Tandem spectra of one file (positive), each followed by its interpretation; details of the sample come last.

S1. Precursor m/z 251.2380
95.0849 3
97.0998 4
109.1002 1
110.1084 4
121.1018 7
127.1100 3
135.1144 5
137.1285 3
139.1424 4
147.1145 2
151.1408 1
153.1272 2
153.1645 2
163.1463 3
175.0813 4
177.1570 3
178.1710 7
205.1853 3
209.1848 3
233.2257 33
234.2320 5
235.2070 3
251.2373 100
Best ion formula, uncertain: C17H31O+. RT = 7.5 min

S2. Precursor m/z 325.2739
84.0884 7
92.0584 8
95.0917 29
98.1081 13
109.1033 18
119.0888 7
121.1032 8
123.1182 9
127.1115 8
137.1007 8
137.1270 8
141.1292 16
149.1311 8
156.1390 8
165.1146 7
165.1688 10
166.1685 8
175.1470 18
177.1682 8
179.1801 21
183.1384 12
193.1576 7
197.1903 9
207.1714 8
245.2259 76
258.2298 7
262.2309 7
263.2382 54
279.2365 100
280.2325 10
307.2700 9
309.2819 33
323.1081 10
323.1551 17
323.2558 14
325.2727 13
The ion is C20H37O3+. RT = 7.6 min

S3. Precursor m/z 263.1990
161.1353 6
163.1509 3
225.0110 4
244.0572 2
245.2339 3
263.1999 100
The ion is C15H28NaO2+. This ion alone may not settle the call. RT = 7.6 min

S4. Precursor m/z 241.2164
81.0709 3 C6H9+
85.0987 1
95.0849 4 C7H11+
96.0929 2
97.0643 3 C6H9O+
97.1022 4 C7H13+
99.0844 2
107.0872 1
109.1028 8 C8H13+
111.0806 4 C7H11O+
111.1179 2
113.0982 3
115.0761 1
116.0799 1
121.1039 8
123.1149 2
125.0949 1
125.1350 5
129.0912 2
135.1157 5
139.1516 1
143.1072 2
149.1312 1
153.1253 1
157.1206 1
163.1162 1
163.1509 1
171.1327 2
191.1802 51 C14H23+
192.1825 5
193.1916 1
199.1651 1
209.1915 63 C14H25O+
210.1953 6
223.2078 1
241.2161 100 C15H29O2+ precursor
Tentatively the lipid FA 14:1 methyl ester (C15H28O2, [M+H]+). RT = 7.6 min

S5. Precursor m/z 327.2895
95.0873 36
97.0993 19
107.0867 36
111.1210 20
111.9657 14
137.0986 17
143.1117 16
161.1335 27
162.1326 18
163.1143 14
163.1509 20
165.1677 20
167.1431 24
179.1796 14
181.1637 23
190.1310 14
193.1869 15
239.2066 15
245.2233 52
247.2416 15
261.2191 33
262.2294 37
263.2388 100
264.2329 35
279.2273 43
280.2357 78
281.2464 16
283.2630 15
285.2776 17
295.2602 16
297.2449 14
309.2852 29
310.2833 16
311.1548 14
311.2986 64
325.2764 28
Best ion formula, uncertain: C20H39O3+. Much of the strong signal is not assigned to this ion. RT = 7.6 min

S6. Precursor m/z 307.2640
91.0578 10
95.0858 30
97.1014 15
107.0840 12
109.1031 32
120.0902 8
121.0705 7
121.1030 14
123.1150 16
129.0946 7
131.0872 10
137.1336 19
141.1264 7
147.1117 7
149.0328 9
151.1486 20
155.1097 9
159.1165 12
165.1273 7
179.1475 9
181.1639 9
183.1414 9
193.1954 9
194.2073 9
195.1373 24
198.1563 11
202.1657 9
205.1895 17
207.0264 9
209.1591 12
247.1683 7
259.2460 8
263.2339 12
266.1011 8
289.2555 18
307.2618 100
Losses from the precursor: H2O to 289.2555. Fragments with one fitting formula: 137.1336 C10H17+, 121.1030 C9H13+, 109.1031 C8H13+, 97.1014 C7H13+, 95.0858 C7H11+. RT = 7.6 min

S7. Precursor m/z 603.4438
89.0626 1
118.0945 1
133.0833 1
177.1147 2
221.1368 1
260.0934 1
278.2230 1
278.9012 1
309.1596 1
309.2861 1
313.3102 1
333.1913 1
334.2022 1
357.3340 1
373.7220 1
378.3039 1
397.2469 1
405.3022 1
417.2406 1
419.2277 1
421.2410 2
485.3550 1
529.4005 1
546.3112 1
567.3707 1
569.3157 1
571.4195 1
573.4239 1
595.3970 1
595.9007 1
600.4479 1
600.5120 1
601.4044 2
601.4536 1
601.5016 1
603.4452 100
Best ion formula, uncertain: C31H64NaO9+. This ion alone may not settle the call. RT = 7.7 min

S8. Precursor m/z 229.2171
89.0612 8
95.0516 3
97.0959 3
103.0724 2
116.1173 2
117.0917 6 C6H13O2+
149.1344 5 C11H17+
173.1602 3
201.1852 41 C12H25O2+
202.1797 2
212.1589 3
219.1996 9
225.9936 2
229.2194 100 C14H29O2+ precursor
Tentatively Ethyl dodecanoate, CCCCCCCCCCCC(=O)OCC or a related isomer (C14H28O2, [M+H]+). Class: Fatty Acyls. RT = 7.7 min.
Chance of each structure for C14H28O2 [M+H]+: Ethyl dodecanoate, CCCCCCCCCCCC(=O)OCC (0.38); not listed (0.62)

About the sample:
Organism or sample type: Homo sapiens
MS platform: maXis
Preparation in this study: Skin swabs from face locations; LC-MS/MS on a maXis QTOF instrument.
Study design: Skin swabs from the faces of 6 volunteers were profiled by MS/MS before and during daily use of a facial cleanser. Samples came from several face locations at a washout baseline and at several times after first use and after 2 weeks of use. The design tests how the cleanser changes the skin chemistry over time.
This injection: material: facial skin swab; time: day 14, 4 hours after use; treatment: Colgate facial cleanser
Study: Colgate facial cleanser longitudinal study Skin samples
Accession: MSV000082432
